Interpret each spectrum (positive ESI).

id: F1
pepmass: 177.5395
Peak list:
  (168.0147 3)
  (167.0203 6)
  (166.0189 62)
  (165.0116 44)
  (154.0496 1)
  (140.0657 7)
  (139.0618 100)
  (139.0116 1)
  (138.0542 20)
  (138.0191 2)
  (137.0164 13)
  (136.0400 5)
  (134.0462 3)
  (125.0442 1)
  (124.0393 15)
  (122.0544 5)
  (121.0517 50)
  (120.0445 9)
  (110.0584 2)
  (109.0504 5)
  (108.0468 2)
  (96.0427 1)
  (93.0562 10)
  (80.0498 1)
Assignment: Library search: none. Formula: undetermined. Observed at 3.2 min.

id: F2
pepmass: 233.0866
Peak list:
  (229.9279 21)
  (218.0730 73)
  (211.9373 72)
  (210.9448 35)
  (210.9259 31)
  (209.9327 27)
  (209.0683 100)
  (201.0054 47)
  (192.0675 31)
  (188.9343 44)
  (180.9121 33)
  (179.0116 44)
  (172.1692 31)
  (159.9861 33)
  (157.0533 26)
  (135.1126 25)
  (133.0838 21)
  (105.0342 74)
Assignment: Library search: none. Formula: undetermined. Observed at 12.0 min.

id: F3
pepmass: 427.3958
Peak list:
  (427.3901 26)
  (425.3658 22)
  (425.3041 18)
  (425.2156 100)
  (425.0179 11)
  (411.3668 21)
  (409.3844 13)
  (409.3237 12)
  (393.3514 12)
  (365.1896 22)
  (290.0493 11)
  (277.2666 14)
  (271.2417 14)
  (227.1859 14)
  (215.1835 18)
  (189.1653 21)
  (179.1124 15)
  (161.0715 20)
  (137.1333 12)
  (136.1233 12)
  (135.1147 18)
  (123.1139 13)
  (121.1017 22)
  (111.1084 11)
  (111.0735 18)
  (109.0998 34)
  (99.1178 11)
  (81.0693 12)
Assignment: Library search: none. Formula: undetermined. Mass differences fit H2O to 409.3844. By mass alone: 81.0693 C6H9+. Observed at 8.6 min.

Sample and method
Organism: Homo sapiens
Instrument: maXis
Study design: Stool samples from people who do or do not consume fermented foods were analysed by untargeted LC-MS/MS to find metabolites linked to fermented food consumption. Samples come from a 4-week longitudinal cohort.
Material: feces
Data set: Danone fermentation study
Keywords: fecal, fermentation, fermented foods
Repository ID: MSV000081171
